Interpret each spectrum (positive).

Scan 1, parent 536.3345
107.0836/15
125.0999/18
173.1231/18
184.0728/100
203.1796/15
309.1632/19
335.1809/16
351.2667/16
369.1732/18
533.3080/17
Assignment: Ion formula probably C26H51NO8P+. Retention 4.8 min.

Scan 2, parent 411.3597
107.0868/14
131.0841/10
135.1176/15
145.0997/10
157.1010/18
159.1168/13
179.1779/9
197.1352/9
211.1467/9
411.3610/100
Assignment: Ion formula probably C29H47O+. A better scan would help confirm this. Retention 9.1 min.

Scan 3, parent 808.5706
81.0700/7 = C6H9+
86.0981/7
127.0769/8
184.0730/100 = C5H15NO4P+
285.6992/7
305.1730/9 = C18H25O4+
481.3651/7 = C25H54O6P+
805.5207/12
806.5000/8
808.5815/9
Assignment: C42H83NO11P+; most likely C42H82NO11P as [M+H]+. No structure assigned. Retention 7.5 min.
Structure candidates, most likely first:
  CCCCCCCCCCCCCCCC(=O)OCC(COP(=O)([O-])OCC[N+](C)(C)C)OC(=O)CCCCCCCC1OOC(CCCCCCCC)O1 as [M+H]+, p=0.42
  CCCCCCCCCCCCCCCC(=O)OCC(COP(=O)(O)OCC[N+](C)(C)C)OC(=O)CCCCCCCC1OOOC1CCCCCCCC as [M]+, p=0.08
  not listed, p=0.50

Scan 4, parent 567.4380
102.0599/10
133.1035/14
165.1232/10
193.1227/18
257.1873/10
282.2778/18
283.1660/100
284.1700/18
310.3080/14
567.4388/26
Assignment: By mass alone: 165.1232 C6H17N2O3+. Formula: undetermined. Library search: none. Retention 9.5 min.

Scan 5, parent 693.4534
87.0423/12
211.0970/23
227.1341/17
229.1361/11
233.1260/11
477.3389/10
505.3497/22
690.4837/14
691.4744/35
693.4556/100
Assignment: Ion formula probably C37H66NaO10+. A better scan would help confirm this. Retention 8.3 min.

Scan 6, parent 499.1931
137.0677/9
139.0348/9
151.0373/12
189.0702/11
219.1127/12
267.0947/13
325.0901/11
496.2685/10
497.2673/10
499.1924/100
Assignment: Ion formula probably C25H32NaO9+. Another ion of the same compound would help confirm this. Retention 3.2 min.

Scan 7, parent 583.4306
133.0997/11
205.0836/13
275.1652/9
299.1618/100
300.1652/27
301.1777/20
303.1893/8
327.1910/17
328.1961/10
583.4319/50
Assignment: Formula: undetermined. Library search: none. Retention 9.1 min.

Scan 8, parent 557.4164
129.0543/15 = C6H9O3+
133.0999/13
167.1076/44 = C10H15O2+
195.0950/10
209.1162/21 = C12H17O3+
275.1241/14
301.1781/100 = C19H25O3+
302.1839/13
395.3655/12 = C29H47+
557.4159/41
Assignment: Ion formula probably C35H57O5+. A better scan would help confirm this. Retention 8.8 min.
Structure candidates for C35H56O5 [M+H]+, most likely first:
  Hericene A, CCCCCCCCCCCCCCCC(=O)OCc1cc(OC)c(CC=C(C)CCC=C(C)C)c(O)c1C=O, p=0.11
  not listed, p=0.89

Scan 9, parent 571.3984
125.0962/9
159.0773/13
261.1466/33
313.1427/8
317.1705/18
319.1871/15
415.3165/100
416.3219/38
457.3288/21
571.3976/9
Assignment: Formula: undetermined. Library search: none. Retention 8.8 min.

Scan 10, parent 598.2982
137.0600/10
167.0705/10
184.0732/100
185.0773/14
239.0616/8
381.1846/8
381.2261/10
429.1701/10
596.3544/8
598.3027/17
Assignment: Formula: undetermined. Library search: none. Retention 3.8 min.

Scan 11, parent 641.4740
149.0921/10
195.0961/7
233.0730/7
293.1730/8
311.2974/14
361.2309/8
385.2344/100 = C22H34NaO4+
386.2402/16
387.2426/15
641.4728/33 = C38H66NaO6+ precursor
Assignment: Ion formula probably C38H66NaO6+. Retention 9.2 min.

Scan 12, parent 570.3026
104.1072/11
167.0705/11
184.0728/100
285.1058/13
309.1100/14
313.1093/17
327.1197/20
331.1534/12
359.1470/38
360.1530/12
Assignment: By mass alone: 104.1072 C5H14NO+. Formula: undetermined. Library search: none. Retention 3.6 min.

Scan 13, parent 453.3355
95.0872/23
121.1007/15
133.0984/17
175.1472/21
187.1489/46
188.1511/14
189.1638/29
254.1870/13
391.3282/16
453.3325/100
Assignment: By mass alone: 121.1007 C9H13+. Formula: undetermined. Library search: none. Retention 7.9 min.

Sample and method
Source: Homo sapiens
Acquired on: maXis
Preparation in this study: Skin sampled with 50% ethanol-soaked cotton swabs, extracted with 100% methanol, internal standards sulfamethizole and sulfachloropyridazine; reverse-phase C18 LC-MS, ESI positive, maXis Impact HD.
Run details: extract: methanol 100%; material: face skin swab; clinical group: transplant recipients, chronic illness; time: lab visit; side: Left; treatment: immunosuppressant therapy after organ transplant; method: reverse phase C18, ESI positive, maXis Impact HD
Dataset: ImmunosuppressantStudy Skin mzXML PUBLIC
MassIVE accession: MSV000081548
